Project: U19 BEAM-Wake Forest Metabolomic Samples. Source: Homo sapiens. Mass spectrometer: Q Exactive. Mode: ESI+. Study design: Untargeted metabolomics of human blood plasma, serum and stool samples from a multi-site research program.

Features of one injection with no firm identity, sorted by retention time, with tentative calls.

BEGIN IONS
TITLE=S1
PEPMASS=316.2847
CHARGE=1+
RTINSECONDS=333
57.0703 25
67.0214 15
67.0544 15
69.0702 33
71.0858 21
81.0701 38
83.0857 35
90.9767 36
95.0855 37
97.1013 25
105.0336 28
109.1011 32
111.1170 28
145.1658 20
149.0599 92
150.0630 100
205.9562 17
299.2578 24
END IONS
Ion C18H38NO3+, likely [M+NH4]+ of C18H34O3; structure open. Likely class: Fatty Acyls. (p = 0.91).
Possible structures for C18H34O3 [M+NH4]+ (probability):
- 12-Oxooctadecanoic acid, CCCCCCC(=O)CCCCCCCCCCC(=O)O, p=7%
- 2-oxoethyl hexadecanoate, CCCCCCCCCCCCCCCC(=O)OCC=O, p=4%
- 16-oxohexadecyl acetate, CC(=O)OCCCCCCCCCCCCCCCC=O, p=4%
- something else, p=85%
Peaks:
- 57.0703 C4H9+
- 67.0544 C5H7+
- 69.0702 C5H9+
- 71.0858 C5H11+
- 81.0701 C6H9+
- 83.0857 C6H11+
- 95.0855 C7H11+
- 97.1013 C7H13+
- 109.1011 C8H13+
- 111.1170 C8H15+
- 299.2578 C18H35O3+ loss of NH3

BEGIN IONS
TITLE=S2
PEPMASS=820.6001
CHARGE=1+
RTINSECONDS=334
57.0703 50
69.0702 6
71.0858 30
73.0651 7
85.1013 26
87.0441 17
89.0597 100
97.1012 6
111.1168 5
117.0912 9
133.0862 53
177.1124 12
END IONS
Ion C40H86NO15+, likely [M+NH4]+ of C40H82O15; structure open. (p = 0.87).
Possible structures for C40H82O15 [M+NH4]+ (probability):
- CCCCCCCCCCCCOCCOCCOCCOCCOCCOCCOCCOCCOCCOCCOCCOCCOCCOCCO, p=42%
- something else, p=58%
Peaks:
- 57.0703 C4H9+
- 69.0702 C5H9+
- 71.0858 C5H11+
- 73.0651 C4H9O+
- 85.1013 C6H13+
- 87.0441 C4H7O2+
- 89.0597 C4H9O2+
- 97.1012 C7H13+
- 111.1168 C8H15+
- 117.0912 C6H13O2+
- 133.0862 C6H13O3+
- 177.1124 C8H17O4+

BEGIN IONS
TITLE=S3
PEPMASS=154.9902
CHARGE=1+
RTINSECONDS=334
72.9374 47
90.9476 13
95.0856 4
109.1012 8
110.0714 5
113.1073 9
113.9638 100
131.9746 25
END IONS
Reads as inorganic or metal-containing ion. (p = 0.80)

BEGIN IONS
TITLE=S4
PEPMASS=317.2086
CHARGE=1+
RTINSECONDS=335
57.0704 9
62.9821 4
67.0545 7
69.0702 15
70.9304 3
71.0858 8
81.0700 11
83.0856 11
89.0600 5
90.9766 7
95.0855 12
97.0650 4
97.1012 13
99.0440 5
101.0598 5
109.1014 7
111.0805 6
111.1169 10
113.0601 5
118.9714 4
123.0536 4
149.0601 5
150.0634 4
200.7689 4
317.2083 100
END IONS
Tentative composition C18H30NaO3+. This scan alone may not settle the call. (p = 0.76).
Peaks:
- 57.0704 C4H9+
- 67.0545 C5H7+
- 69.0702 C5H9+
- 71.0858 C5H11+
- 81.0700 C6H9+
- 83.0856 C6H11+
- 95.0855 C7H11+
- 97.0650 C6H9O+
- 97.1012 C7H13+
- 99.0440 C5H7O2+
- 101.0598 C5H9O2+
- 109.1014 C8H13+
- 111.0805 C7H11O+
- 111.1169 C8H15+
- 113.0601 C6H9O2+
- 149.0601 C9H9O2+
- 317.2083 precursor

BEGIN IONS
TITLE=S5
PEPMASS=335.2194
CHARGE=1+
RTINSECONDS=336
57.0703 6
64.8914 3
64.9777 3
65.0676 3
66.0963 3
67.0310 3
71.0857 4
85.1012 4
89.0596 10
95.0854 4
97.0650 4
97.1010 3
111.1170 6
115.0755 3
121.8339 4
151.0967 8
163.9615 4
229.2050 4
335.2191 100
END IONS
Tentative composition C18H32NaO4+. Another ion of the same compound would help confirm this. (p = 0.86).
Peaks:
- 57.0703 C4H9+
- 71.0857 C5H11+
- 85.1012 C6H13+
- 95.0854 C7H11+
- 97.0650 C6H9O+
- 97.1010 C7H13+
- 111.1170 C8H15+
- 115.0755 C6H11O2+
- 151.0967 C6H15O4+
- 335.2191 precursor

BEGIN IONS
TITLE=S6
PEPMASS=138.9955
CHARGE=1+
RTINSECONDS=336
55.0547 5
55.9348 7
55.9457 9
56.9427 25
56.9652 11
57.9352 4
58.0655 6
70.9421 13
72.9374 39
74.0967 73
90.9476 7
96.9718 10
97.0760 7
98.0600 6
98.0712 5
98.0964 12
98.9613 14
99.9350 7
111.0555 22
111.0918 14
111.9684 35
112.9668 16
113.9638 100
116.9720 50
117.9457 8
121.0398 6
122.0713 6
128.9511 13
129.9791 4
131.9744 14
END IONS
Reads as inorganic or metal-containing ion. (p = 0.80)

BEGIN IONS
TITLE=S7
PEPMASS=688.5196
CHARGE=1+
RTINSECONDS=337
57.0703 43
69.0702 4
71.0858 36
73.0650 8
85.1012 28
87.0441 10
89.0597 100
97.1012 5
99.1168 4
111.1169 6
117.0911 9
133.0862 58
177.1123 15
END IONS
[M+NH4]+ of C34H70O12; a weak lead is CCCCCCCCCCCCOCCOCCOCCOCCOCCOCCOCCOCCOCCOCCOCCO or something close to it. Likely class: Organooxygen compounds. (p = 0.57).
Possible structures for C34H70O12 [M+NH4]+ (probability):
- CCCCCCCCCCCCOCCOCCOCCOCCOCCOCCOCCOCCOCCOCCOCCO, p=57%
- something else, p=43%
Peaks:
- 57.0703 C4H9+
- 69.0702 C5H9+
- 71.0858 C5H11+
- 73.0650 C4H9O+
- 85.1012 C6H13+
- 87.0441 C4H7O2+
- 89.0597 C4H9O2+
- 97.1012 C7H13+
- 99.1168 C7H15+
- 111.1169 C8H15+
- 117.0911 C6H13O2+
- 133.0862 C6H13O3+
- 177.1123 C8H17O4+

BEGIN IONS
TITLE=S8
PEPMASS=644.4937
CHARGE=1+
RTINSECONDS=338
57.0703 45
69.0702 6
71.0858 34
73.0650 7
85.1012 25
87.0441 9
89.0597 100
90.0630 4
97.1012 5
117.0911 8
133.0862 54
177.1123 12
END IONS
[M+NH4]+ of C32H66O11; a weak lead is CCCCCCCCCCCCOCCOCCOCCOCCOCCOCCOCCOCCOCCOCCO or something close to it. Likely class: Organooxygen compounds. (p = 0.54).
Possible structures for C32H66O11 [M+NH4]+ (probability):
- CCCCCCCCCCCCOCCOCCOCCOCCOCCOCCOCCOCCOCCOCCO, p=54%
- something else, p=46%
Peaks:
- 57.0703 C4H9+
- 69.0702 C5H9+
- 71.0858 C5H11+
- 73.0650 C4H9O+
- 85.1012 C6H13+
- 87.0441 C4H7O2+
- 89.0597 C4H9O2+
- 97.1012 C7H13+
- 117.0911 C6H13O2+
- 133.0862 C6H13O3+
- 177.1123 C8H17O4+

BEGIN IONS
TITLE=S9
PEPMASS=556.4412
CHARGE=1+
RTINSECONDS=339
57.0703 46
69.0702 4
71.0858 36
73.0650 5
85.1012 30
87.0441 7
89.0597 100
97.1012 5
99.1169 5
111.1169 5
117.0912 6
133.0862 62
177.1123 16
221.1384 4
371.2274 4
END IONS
Likely Octaethylene glycol monododecyl ether, CCCCCCCCCCCCOCCOCCOCCOCCOCCOCCOCCOCCO or a close isomer (C28H58O9, [M+NH4]+). Likely class: Organooxygen compounds. (p = 0.74).
Possible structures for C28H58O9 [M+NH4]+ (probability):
- Octaethylene glycol monododecyl ether, CCCCCCCCCCCCOCCOCCOCCOCCOCCOCCOCCOCCO, p=74%
- something else, p=26%
Peaks:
- 57.0703 C4H9+
- 69.0702 C5H9+
- 71.0858 C5H11+
- 73.0650 C4H9O+
- 85.1012 C6H13+
- 87.0441 C4H7O2+
- 89.0597 C4H9O2+
- 97.1012 C7H13+
- 99.1169 C7H15+
- 111.1169 C8H15+
- 117.0912 C6H13O2+
- 133.0862 C6H13O3+
- 177.1123 C8H17O4+
- 221.1384 C10H21O5+
- 371.2274 C16H35O9+

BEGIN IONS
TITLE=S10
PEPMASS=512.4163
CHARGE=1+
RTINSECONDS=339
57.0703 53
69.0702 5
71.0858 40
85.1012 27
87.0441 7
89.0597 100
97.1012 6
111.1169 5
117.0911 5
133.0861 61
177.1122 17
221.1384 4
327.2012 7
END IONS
[M+NH4]+ of C26H54O8; a weak lead is Dodecylheptaglycol, CCCCCCCCCCCCOCCOCCOCCOCCOCCOCCOCCO or something close to it. Likely class: Organooxygen compounds. (p = 0.54).
Possible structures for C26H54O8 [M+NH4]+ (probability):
- Dodecylheptaglycol, CCCCCCCCCCCCOCCOCCOCCOCCOCCOCCOCCO, p=54%
- something else, p=46%
Peaks:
- 57.0703 C4H9+
- 69.0702 C5H9+
- 71.0858 C5H11+
- 85.1012 C6H13+
- 87.0441 C4H7O2+
- 89.0597 C4H9O2+
- 97.1012 C7H13+
- 111.1169 C8H15+
- 117.0911 C6H13O2+
- 133.0861 C6H13O3+
- 177.1122 C8H17O4+
- 221.1384 C10H21O5+
- 327.2012 C14H31O8+

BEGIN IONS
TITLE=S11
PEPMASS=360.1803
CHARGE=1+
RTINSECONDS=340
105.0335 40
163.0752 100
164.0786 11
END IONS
[M+NH4]+ of C20H22O5; best candidate, uncertain: Di(propylene glycol) dibenzoate, CC(COCC(C)OC(=O)c1ccccc1)OC(=O)c1ccccc1. Likely class: Benzene and substituted derivatives. (p = 0.63).
Possible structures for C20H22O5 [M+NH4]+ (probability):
- Di(propylene glycol) dibenzoate, CC(COCC(C)OC(=O)c1ccccc1)OC(=O)c1ccccc1, p=63%
- 2-(2-benzoyloxypropoxy)propyl benzoate, CC(COC(=O)c1ccccc1)OCC(C)OC(=O)c1ccccc1, p=14%
- 2-(1-benzoyloxypropan-2-yloxy)propyl benzoate, CC(COC(=O)c1ccccc1)OC(C)COC(=O)c1ccccc1, p=6%
- 3-(3-benzoyloxypropoxy)propyl benzoate, O=C(OCCCOCCCOC(=O)c1ccccc1)c1ccccc1, p=4%
- something else, p=13%
Peaks:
- 105.0335 C7H5O+
- 163.0752 C10H11O2+

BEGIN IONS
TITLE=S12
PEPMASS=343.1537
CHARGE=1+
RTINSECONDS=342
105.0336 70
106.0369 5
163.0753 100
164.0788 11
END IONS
[M+H]+ of C20H22O5; best candidate, uncertain: Di(propylene glycol) dibenzoate, CC(COCC(C)OC(=O)c1ccccc1)OC(=O)c1ccccc1. Likely class: Benzene and substituted derivatives. (p = 0.61).
Possible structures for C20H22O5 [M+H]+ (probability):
- Di(propylene glycol) dibenzoate, CC(COCC(C)OC(=O)c1ccccc1)OC(=O)c1ccccc1, p=61%
- 2-(2-benzoyloxypropoxy)propyl benzoate, CC(COC(=O)c1ccccc1)OCC(C)OC(=O)c1ccccc1, p=11%
- 3-(3-benzoyloxypropoxy)propyl benzoate, O=C(OCCCOCCCOC(=O)c1ccccc1)c1ccccc1, p=10%
- 2-(1-benzoyloxypropan-2-yloxy)propyl benzoate, CC(COC(=O)c1ccccc1)OC(C)COC(=O)c1ccccc1, p=9%
- something else, p=9%
Peaks:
- 105.0336 C7H5O+
- 163.0753 C10H11O2+

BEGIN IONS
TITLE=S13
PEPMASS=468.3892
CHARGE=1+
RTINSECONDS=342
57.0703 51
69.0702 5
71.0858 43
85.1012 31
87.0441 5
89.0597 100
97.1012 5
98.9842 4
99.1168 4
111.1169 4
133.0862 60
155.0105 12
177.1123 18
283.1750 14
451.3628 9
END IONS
[M+NH4]+ of C24H50O7; a weak lead is Hexaethylene glycol monododecyl ether, CCCCCCCCCCCCOCCOCCOCCOCCOCCOCCO or something close to it. Likely class: Organooxygen compounds. (p = 0.57).
Possible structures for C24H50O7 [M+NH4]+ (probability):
- Hexaethylene glycol monododecyl ether, CCCCCCCCCCCCOCCOCCOCCOCCOCCOCCO, p=57%
- something else, p=43%
Peaks:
- 57.0703 C4H9+
- 69.0702 C5H9+
- 71.0858 C5H11+
- 85.1012 C6H13+
- 87.0441 C4H7O2+
- 97.1012 C7H13+
- 99.1168 C7H15+
- 111.1169 C8H15+
- 283.1750 C12H27O7+
- 451.3628 C24H51O7+ loss of NH3

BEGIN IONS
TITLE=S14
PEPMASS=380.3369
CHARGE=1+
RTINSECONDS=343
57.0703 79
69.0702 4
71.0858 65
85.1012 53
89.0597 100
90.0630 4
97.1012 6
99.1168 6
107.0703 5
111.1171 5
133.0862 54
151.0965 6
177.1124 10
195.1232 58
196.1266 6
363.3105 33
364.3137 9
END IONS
Likely 3,6,9,12-Tetraoxatetracosan-1-ol, CCCCCCCCCCCCOCCOCCOCCOCCO or a close isomer (C20H42O5, [M+NH4]+). Likely class: Organooxygen compounds. (p = 0.79).
Possible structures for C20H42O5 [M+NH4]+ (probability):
- 3,6,9,12-Tetraoxatetracosan-1-ol, CCCCCCCCCCCCOCCOCCOCCOCCO, p=79%
- 2-[2-[2-[2-(5-methylundecoxy)ethoxy]ethoxy]ethoxy]ethanol, CCCCCCC(C)CCCCOCCOCCOCCOCCO, p=5%
- something else, p=16%
Peaks:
- 57.0703 C4H9+
- 69.0702 C5H9+
- 71.0858 C5H11+
- 85.1012 C6H13+
- 97.1012 C7H13+
- 99.1168 C7H15+
- 107.0703 C4H11O3+
- 111.1171 C8H15+
- 151.0965 C6H15O4+
- 195.1232 C8H19O5+
- 363.3105 C20H43O5+ loss of NH3

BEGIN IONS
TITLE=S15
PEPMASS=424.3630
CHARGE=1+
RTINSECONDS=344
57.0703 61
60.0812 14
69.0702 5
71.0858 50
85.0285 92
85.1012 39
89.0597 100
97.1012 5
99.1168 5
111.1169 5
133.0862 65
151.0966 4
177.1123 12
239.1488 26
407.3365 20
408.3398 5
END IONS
[M+NH4]+ of C22H46O6; a weak lead is Laureth-5, CCCCCCCCCCCCOCCOCCOCCOCCOCCO or something close to it. Likely class: Organooxygen compounds. (p = 0.68).
Possible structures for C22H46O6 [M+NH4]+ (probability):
- Laureth-5, CCCCCCCCCCCCOCCOCCOCCOCCOCCO, p=68%
- something else, p=32%
Peaks:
- 57.0703 C4H9+
- 69.0702 C5H9+
- 71.0858 C5H11+
- 85.0285 C4H5O2+
- 85.1012 C6H13+
- 97.1012 C7H13+
- 99.1168 C7H15+
- 111.1169 C8H15+
- 151.0966 C6H15O4+
- 239.1488 C10H23O6+
- 407.3365 C22H47O6+ loss of NH3

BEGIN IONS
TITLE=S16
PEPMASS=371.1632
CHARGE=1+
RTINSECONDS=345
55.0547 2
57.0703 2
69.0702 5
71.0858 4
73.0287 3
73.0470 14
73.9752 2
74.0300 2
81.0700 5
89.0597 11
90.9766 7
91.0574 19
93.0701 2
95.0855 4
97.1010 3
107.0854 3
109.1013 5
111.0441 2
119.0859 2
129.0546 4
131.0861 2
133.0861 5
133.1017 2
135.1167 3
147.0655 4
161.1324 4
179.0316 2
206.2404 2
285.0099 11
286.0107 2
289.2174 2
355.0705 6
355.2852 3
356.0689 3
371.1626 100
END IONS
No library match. No formula scored well. Low-mass fragments fit 161.1324 C12H17+, 147.0655 C6H11O4+, 135.1167 C10H15+, 133.1017 C10H13+, 133.0861 C6H13O3+, 131.0861 C10H11+, 129.0546 C6H9O3+, 119.0859 C9H11+, 111.0441 C6H7O2+, 109.1013 C8H13+, 107.0854 C8H11+, 97.1010 C7H13+, 95.0855 C7H11+, 93.0701 C7H9+, 89.0597 C4H9O2+, 81.0700 C6H9+, 73.0287 C3H5O2+, 71.0858 C5H11+, 69.0702 C5H9+, 57.0703 C4H9+, 55.0547 C4H7+. Commonly read as 133.0861 (polyethylene glycol unit), 89.0597 (polyethylene glycol unit), though other structures fit.
